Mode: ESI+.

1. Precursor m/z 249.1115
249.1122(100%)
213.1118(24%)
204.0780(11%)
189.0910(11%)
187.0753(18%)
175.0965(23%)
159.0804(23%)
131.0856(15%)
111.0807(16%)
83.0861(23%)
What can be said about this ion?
Composition C14H17O4+; not identified further. Elutes at 2.3 min.
Peaks: 83.0861: C6H11+; 111.0807: C7H11O+; 131.0856: C10H11+; 159.0804: C11H11O+; 187.0753: C12H11O2+; 189.0910: C12H13O2+; 204.0780: C12H12O3+•; 249.1122: C14H17O4+ (precursor)

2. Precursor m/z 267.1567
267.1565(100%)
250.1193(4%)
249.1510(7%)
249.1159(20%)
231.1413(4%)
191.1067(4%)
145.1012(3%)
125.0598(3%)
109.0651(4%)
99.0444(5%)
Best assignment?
Ion formula probably C13H24NaO4+. The call may need more than this one scan. Elutes at 2.3 min.

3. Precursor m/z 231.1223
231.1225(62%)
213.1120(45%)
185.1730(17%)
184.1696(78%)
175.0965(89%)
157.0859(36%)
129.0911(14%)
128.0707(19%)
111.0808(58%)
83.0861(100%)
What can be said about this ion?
Ion formula probably C11H19O5+. Elutes at 2.3 min.
Peaks: 83.0861: C6H11+; 111.0808: C7H11O+; 129.0911: C7H13O2+; 157.0859: C8H13O3+; 175.0965: C8H15O4+; 213.1120: C11H17O4+; 231.1225: C11H19O5+ (precursor)

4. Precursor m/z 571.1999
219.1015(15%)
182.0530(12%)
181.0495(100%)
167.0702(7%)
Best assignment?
C26H35O14+; most likely C26H34O14 as [M+H]+. No structure assigned. Elutes at 2.3 min.
Peaks: 167.0702: C9H11O3+; 181.0495: C9H9O4+; 219.1015: C13H15O3+

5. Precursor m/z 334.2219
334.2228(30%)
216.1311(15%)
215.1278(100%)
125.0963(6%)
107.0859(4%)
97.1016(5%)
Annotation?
Composition C16H32NO6+; not identified further. A better scan would help confirm this. Elutes at 2.3 min.
Peaks: 97.1016: C7H13+; 107.0859: C8H11+; 215.1278: C11H19O4+; 334.2228: C16H32NO6+ (precursor)

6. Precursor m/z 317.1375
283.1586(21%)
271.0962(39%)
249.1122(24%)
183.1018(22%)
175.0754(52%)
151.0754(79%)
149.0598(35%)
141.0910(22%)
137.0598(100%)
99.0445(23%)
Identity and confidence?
C18H21O5+; most likely C18H20O5 as [M+H]+. No structure assigned. Elutes at 2.3 min.
Peaks: 99.0445: C5H7O2+; 137.0598: C8H9O2+; 141.0910: C8H13O2+; 149.0598: C9H9O2+; 151.0754: C9H11O2+; 175.0754: C11H11O2+; 183.1018: C10H15O3+; 249.1122: C14H17O4+; 271.0962: C16H15O4+

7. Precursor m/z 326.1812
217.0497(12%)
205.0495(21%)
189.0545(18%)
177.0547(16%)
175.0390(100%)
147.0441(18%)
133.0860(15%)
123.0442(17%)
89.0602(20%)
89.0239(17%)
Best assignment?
C13H28NO8+; most likely C13H24O8 as [M+NH4]+. No structure assigned. Elutes at 2.3 min.
Possible structures for C13H24O8 [M+NH4]+ (probability): 1,3,6,9,12,15,18-heptaoxacycloicosan-2-one, O=C1OCCOCCOCCOCCOCCOCCO1 (27%); none of these (73%)
Peaks: 89.0239: C3H5O3+; 89.0602: C4H9O2+; 123.0442: C7H7O2+; 147.0441: C9H7O2+; 175.0390: C10H7O3+; 177.0547: C10H9O3+

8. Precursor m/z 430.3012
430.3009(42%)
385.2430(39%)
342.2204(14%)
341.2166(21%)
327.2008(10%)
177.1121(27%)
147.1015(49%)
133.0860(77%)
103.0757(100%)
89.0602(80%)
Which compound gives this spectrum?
Neutral losses: C2H7N to 385.2430. Fragments with one fitting formula: 147.1015 C7H15O3+, 103.0757 C5H11O2+, 89.0602 C4H9O2+. No confident formula. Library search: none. Elutes at 2.3 min.

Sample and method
Listed for the study as a whole: Homo sapiens, environmental samples
Mass spectrometer: Orbitrap (Q-Exactive)
Study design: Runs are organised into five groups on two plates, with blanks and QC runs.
Preparation in this study: Swab samples analysed by untargeted LC-MS/MS on a Q-Exactive Orbitrap.
This injection: material: swab
